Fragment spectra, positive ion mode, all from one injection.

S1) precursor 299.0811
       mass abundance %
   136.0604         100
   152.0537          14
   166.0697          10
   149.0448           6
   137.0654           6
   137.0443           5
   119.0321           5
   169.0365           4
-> Tentative formulas, best first: C11H15N4O4S+ (100% of fragment height). Retention time: 28 s.

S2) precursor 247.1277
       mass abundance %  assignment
    84.0442         100   C4H6NO+
   184.0955          68 C9H14NO3+
   156.1004          35 C8H14NO2+
    72.0812          31   C4H10N+
   130.0495          23  C5H8NO3+
   118.0855          16 C5H12NO2+
   230.1017          10 C10H16NO5+
   138.0892           9
   102.0543           8  C4H8NO2+
   185.0982           5
-> [M+H]+ of C10H18N2O5; best candidate, uncertain: gamma-glutamylvaline, CC(C)C(NC(=O)CCC(N)C(=O)O)C(=O)O. Class: Carboxylic acids and derivatives. Retention time: 30 s.
Ranked candidates for C10H18N2O5 [M+H]+: gamma-glutamylvaline, CC(C)C(NC(=O)CCC(N)C(=O)O)C(=O)O, p=0.56; 2-amino-5-[[(1S)-1-carboxybutyl]amino]-5-oxopentanoic acid, CCCC(NC(=O)CCC(N)C(=O)O)C(=O)O, p=0.04; H-glu-val-oh, CC(C)C(NC(=O)C(N)CCC(=O)O)C(=O)O, p=0.03; other, p=0.37

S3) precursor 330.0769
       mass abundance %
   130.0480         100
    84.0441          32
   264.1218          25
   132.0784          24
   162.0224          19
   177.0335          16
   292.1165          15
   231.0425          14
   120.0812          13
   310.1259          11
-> Fragments with one fitting formula: 120.0812 C8H10N+, 84.0441 C4H6NO+. Retention time: 30 s.

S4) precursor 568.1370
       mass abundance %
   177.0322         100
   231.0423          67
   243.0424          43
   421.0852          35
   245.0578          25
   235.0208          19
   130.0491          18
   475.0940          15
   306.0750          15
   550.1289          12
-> Fragments with one fitting formula: 130.0491 C5H8NO3+. Tentative formulas, best first: C27H26N3O9S+ (92% of fragment height). Retention time: 37 s.

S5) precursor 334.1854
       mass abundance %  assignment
   114.0546         100  C5H8NO2+
   142.0487          41  C6H8NO3+
    88.0212          34
   137.0583          26   C8H9O2+
    84.0449          20   C4H6NO+
   203.0475          19
   191.0477          19
   174.0204          13
    85.0274          13   C4H5O2+
   109.0638          11    C7H9O+
-> Probably CAR 8:1;O3, C15H27NO7, as [M+H]+. A better scan would help confirm this. Retention time: 42 s.

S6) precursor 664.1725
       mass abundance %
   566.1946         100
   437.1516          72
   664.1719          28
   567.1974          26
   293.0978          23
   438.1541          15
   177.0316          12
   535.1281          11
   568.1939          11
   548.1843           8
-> Losses from the precursor: H3PO4 to 566.1946, C5H7NO3 to 535.1281. Retention time: 45 s.

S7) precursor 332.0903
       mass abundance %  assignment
   114.0544         100  C5H8NO2+
   261.1259          93
   130.0488          81  C5H8NO3+
    84.0445          69   C4H6NO+
   292.0894          61
   142.0489          48  C6H8NO3+
   177.0316          47 C5H9N2O3S+
   142.0859          45 C7H12NO2+
   184.0960          42 C9H14NO3+
    88.0218          35   C3H6NS+
-> Best ion formula, uncertain: C12H18N3O6S+. A better scan would help confirm this. Retention time: 45 s.

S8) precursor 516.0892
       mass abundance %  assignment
   136.0604         100
   502.0744          12
   447.0312          11
   429.0258           9
   137.0621           9
   344.0254           8
    97.0275           7   C5H5O2+
   362.0287           5
   415.0609           5
   330.0613           4
-> [M+H]+ of C14H23N5O12P2; best candidate, uncertain: CC(O)C(O)COP(=O)(O)OP(=O)(O)OCC1OC(n2cnc3c(N)ncnc32)C(O)C1O. Retention time: 50 s.
Ranked candidates for C14H23N5O12P2 [M+H]+: CC(O)C(O)COP(=O)(O)OP(=O)(O)OCC1OC(n2cnc3c(N)ncnc32)C(O)C1O, p=0.50; other, p=0.50

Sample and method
Source: Mus musculus
MS platform: impact
Method: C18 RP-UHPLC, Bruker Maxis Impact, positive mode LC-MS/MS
